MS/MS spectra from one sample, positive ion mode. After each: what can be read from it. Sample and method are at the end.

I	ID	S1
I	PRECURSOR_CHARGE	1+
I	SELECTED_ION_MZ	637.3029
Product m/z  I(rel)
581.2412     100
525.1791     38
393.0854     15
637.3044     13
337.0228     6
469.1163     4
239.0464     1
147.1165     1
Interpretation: Mass differences fit C4H8 to 581.2412. Candidate ion formulas, none certain: C29H49O15+, score 0.86. Top candidate: [M+H]+ of C29H48O15. Assuming C29H49O15+: main product ions: 581.2412 C25H41O15+, 525.1791 C21H33O15+, 469.1163 C17H25O15+, 393.0854 C11H21O15+, 337.0228 C7H13O15+. Retention time: 1341 s.

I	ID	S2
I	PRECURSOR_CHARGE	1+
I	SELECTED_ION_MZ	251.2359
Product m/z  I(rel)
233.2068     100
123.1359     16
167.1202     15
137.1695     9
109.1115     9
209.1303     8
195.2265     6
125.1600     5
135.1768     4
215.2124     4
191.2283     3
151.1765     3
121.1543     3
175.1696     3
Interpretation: Ion formula C17H31O+; adduct and structure open. This scan alone may not settle the call. Much of the strong signal is not assigned to this ion. Retention time: 1324 s.

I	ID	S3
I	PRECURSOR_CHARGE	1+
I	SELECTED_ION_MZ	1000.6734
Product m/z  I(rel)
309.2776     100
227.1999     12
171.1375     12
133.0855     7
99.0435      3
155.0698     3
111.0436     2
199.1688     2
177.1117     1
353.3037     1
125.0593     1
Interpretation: Small ions: 171.1375 C10H19O2+, 133.0855 C6H13O3+. Retention time: 1391 s.

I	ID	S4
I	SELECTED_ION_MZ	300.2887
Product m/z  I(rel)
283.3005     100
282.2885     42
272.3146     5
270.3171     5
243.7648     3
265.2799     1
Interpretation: Ion formula C18H38NO2+; adduct and structure open. Much of the strong signal is not assigned to this ion. Retention time: 1403 s.

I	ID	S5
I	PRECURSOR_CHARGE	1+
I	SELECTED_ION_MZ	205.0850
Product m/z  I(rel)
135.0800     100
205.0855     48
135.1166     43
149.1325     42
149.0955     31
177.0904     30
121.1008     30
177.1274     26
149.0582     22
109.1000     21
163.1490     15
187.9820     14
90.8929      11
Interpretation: Best ion formula, uncertain: C12H13O3+. Retention time: 1297 s.
Peak assignments: m/z 121.1008 C9H13+ | m/z 135.0800 C9H11O+ | m/z 149.0582 C9H9O2+ | m/z 149.0955 C10H13O+ | m/z 177.0904 C11H13O2+ | m/z 205.0855 C12H13O3+ (precursor)

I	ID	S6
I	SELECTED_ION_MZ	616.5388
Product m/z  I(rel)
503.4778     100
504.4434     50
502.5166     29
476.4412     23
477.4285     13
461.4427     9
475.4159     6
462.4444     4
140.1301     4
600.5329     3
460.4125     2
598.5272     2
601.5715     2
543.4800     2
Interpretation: Likely inorganic or metal-containing ion. This scan alone may not settle the call. Retention time: 1334 s.

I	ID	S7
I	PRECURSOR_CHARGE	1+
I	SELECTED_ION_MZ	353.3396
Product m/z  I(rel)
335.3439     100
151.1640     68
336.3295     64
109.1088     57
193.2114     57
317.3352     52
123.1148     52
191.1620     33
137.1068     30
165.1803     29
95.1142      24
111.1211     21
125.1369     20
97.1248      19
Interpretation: Ion formula C23H45O2+; adduct and structure open. This scan alone may not settle the call. Much of the strong signal is not assigned to this ion. Retention time: 1326 s.

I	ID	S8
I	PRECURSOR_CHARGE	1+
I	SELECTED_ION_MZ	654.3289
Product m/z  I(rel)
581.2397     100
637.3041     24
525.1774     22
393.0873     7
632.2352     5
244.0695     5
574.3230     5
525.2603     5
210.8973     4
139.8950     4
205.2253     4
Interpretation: Best ion formula, uncertain: C33H54NO8P2+. Retention time: 1407 s.
Peak assignments: m/z 525.1774 C25H35O8P2+ | m/z 581.2397 C29H43O8P2+ | m/z 637.3041 C33H51O8P2+
Chance of each structure for C33H50O8P2 [M+NH4]+: CC(C)(C)c1ccc(OP2(=O)OCC3(CO2)COP(=O)(Oc2ccc(C(C)(C)C)cc2C(C)(C)C)OC3)c(C(C)(C)C)c1: 33% | other: 67%

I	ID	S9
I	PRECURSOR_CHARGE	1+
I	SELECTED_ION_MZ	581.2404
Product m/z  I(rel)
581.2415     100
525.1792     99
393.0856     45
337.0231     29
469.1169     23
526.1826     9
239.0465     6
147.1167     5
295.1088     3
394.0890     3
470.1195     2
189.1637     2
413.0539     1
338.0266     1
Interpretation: Mass differences fit C4H8 to 525.1792. Small ions: 147.1167 C11H15+. Retention time: 1311 s.

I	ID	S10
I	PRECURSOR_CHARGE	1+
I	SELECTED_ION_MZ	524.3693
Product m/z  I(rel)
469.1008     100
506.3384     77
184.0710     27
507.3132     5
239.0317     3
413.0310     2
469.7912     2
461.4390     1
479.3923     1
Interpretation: Ion formula C26H55NO7P+; adduct and structure open. This scan alone may not settle the call. Retention time: 1292 s.

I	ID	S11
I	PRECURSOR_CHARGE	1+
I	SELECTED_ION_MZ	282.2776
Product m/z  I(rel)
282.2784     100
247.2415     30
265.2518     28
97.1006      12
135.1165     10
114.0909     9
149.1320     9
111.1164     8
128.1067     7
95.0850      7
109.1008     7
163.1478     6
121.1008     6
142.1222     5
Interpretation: Tentatively the lipid FA 18:1 amide (C18H35NO, [M+H]+). Retention time: 1376 s.
Peak assignments: m/z 95.0850 C7H11+ | m/z 97.1006 C7H13+ | m/z 109.1008 C8H13+ | m/z 111.1164 C8H15+ | m/z 114.0909 C6H12NO+ | m/z 121.1008 C9H13+ | m/z 128.1067 C7H14NO+ | m/z 135.1165 C10H15+ | m/z 142.1222 C8H16NO+ | m/z 149.1320 C11H17+ | m/z 247.2415 C18H31+ | m/z 265.2518 C18H33O+ | m/z 282.2784 C18H36NO+ (precursor)

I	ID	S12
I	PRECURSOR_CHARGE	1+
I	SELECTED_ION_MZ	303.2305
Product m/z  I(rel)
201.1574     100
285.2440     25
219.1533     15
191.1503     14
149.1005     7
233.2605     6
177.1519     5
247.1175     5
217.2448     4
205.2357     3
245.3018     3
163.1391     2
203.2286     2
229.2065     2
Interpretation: Ion formula C20H31O2+; adduct and structure open. This scan alone may not settle the call. Retention time: 1343 s.

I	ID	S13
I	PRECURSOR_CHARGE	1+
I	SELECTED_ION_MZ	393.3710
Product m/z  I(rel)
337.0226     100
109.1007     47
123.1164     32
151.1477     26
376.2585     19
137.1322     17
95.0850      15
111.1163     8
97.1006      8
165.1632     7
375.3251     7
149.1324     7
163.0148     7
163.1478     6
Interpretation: Best ion formula, uncertain: C26H49O2+. This scan alone may not settle the call. Retention time: 1399 s.
Peak assignments: m/z 95.0850 C7H11+ | m/z 97.1006 C7H13+ | m/z 109.1007 C8H13+ | m/z 111.1163 C8H15+ | m/z 123.1164 C9H15+ | m/z 137.1322 C10H17+ | m/z 149.1324 C11H17+ | m/z 151.1477 C11H19+ | m/z 163.1478 C12H19+ | m/z 165.1632 C12H21+

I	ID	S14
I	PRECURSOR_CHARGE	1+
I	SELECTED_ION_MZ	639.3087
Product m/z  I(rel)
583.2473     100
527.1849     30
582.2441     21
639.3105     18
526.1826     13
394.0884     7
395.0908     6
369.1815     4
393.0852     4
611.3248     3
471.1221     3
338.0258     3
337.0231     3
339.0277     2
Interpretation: Mass differences fit C4H8 to 583.2473. Candidate ion formulas, none certain: C31H47N2O12+, score 0.08. Retention time: 1363 s.

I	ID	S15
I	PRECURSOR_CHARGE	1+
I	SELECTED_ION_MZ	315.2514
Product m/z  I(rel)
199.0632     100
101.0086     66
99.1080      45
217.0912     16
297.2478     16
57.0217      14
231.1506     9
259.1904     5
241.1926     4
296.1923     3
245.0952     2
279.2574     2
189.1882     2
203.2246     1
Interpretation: Ion formula C18H35O4+; adduct and structure open. This scan alone may not settle the call. Much of the strong signal is not assigned to this ion. Retention time: 1383 s.

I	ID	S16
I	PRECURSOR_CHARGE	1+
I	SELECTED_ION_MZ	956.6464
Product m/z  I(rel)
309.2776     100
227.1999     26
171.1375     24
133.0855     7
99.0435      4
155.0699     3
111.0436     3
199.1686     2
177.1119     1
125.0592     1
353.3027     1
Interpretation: Small ions: 171.1375 C10H19O2+, 133.0855 C6H13O3+. Retention time: 1357 s.

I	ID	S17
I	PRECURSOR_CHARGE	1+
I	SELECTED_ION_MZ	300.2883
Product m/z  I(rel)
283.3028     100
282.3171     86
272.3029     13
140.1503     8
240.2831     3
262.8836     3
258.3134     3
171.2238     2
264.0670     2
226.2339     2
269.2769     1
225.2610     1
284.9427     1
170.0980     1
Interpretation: Ion formula C18H38NO2+; adduct and structure open. Much of the strong signal is not assigned to this ion. Retention time: 1331 s.

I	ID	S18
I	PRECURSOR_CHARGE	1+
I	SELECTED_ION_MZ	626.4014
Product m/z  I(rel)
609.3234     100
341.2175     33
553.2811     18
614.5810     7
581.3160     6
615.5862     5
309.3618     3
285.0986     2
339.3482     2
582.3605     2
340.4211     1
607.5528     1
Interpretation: Ion formula C37H56NO7+; adduct and structure open. This scan alone may not settle the call. Much of the strong signal is not assigned to this ion. Retention time: 1295 s.

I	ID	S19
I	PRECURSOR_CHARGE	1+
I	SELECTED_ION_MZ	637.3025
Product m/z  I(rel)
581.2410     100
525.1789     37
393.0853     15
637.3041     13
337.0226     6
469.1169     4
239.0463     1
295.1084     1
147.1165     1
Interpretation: Mass differences fit C4H8 to 581.2410. Candidate ion formulas, none certain: C29H49O15+, score 0.76. Top candidate: [M+H]+ of C29H48O15. Assuming C29H49O15+: main product ions: 581.2410 C25H41O15+, 525.1789 C21H33O15+, 469.1169 C17H25O15+, 393.0853 C11H21O15+, 337.0226 C7H13O15+. Retention time: 1406 s.

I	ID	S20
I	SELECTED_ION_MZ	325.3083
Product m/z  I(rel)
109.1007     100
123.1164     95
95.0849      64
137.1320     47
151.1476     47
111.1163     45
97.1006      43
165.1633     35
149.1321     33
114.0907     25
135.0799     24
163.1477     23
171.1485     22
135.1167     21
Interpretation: Ion C21H41O2+, likely [M+H]+ of C21H40O2; structure open. Retention time: 1313 s.
Peak assignments: m/z 95.0849 C7H11+ | m/z 97.1006 C7H13+ | m/z 109.1007 C8H13+ | m/z 111.1163 C8H15+ | m/z 123.1164 C9H15+ | m/z 135.1167 C10H15+ | m/z 137.1320 C10H17+ | m/z 149.1321 C11H17+ | m/z 151.1476 C11H19+ | m/z 163.1477 C12H19+ | m/z 165.1633 C12H21+

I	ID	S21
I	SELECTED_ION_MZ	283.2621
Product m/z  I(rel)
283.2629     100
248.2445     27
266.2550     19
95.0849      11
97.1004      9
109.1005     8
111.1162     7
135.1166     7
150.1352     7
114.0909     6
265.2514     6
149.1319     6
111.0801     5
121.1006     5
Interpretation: Ion formula C18H35O2+; adduct and structure open. This ion alone may not settle the call. Retention time: 1343 s.

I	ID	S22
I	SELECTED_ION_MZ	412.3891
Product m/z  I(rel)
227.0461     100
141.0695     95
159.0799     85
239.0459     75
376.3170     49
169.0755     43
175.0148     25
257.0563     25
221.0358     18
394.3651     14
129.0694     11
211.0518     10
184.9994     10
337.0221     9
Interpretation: Small ions: 141.0695 C11H9+, 129.0694 C10H9+. Retention time: 1374 s.

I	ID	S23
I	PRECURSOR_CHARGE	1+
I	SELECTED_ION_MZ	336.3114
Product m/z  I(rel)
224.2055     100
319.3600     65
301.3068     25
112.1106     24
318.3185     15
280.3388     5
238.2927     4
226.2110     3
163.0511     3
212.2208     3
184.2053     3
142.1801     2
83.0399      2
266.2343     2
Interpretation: Ion formula C19H38N5+; adduct and structure open. This scan alone may not settle the call. Much of the strong signal is not assigned to this ion. Retention time: 1385 s.

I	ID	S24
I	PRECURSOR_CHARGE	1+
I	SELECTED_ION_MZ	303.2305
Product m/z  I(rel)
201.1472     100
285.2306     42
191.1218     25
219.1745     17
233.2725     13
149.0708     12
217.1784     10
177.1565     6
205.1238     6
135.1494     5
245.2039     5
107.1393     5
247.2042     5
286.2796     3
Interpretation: Best ion formula, uncertain: C20H31O2+. This scan alone may not settle the call. Retention time: 1408 s.

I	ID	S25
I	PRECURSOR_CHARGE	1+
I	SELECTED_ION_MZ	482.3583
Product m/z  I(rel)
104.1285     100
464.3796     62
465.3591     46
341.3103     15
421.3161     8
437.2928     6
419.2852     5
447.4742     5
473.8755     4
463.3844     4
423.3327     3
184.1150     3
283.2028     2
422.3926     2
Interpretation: Ion formula C24H53NO6P+; adduct and structure open. This scan alone may not settle the call. Much of the strong signal is not assigned to this ion. Retention time: 1285 s.

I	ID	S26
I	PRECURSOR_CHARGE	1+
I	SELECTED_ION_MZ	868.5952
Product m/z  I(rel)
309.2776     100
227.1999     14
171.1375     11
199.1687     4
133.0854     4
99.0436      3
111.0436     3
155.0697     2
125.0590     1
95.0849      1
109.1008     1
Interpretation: Ion C44H86NO15+, likely [M+NH4]+ of C44H82O15; structure open. Retention time: 1394 s.
Peak assignments: m/z 171.1375 C10H19O2+ | m/z 199.1687 C12H23O2+ | m/z 227.1999 C14H27O2+ | m/z 309.2776 C20H37O2+
Chance of each structure for C44H82O15 [M+NH4]+: CCCCCCCCC=CCCCCCCCC(=O)OCCOCCOCCOCCOCCOCCOCCOCCOCCOCCOC(=O)CCCCC(=O)O (in silico): 17% | other: 83%

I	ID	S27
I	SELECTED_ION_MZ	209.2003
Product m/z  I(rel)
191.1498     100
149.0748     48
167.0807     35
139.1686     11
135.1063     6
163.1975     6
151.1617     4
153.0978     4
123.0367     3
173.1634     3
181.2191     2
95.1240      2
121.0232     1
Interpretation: Ion formula C13H25N2+; adduct and structure open. This scan alone may not settle the call. Much of the strong signal is not assigned to this ion. Retention time: 1339 s.

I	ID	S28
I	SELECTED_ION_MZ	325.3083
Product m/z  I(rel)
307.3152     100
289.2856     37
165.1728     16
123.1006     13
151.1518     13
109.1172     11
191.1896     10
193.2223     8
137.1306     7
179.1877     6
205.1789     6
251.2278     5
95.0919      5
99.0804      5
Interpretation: Ion formula C21H41O2+; adduct and structure open. This scan alone may not settle the call. Much of the strong signal is not assigned to this ion. Retention time: 1380 s.

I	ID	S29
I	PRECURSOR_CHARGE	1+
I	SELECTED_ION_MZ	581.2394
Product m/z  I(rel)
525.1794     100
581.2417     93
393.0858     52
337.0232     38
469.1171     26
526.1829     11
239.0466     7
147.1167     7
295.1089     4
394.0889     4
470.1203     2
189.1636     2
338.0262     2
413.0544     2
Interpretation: Mass differences fit C4H8 to 525.1794. Small ions: 147.1167 C11H15+. Candidate ion formulas, none certain: C23H42NaO15+, score 0.42. Retention time: 1378 s.

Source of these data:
Organism or sample type: Homo sapiens
Mass spectrometer: LTQ Orbitrap Velos
Preparation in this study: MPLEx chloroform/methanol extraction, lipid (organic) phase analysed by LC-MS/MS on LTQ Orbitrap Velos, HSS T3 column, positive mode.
This injection: extract: MPLEx chloroform phase (lipids); treatment: mock infection; time: 0 h; material: primary human microvascular endothelial cells; method: lipidomics, positive mode, HSS T3 column, LTQ Orbitrap Velos
Study: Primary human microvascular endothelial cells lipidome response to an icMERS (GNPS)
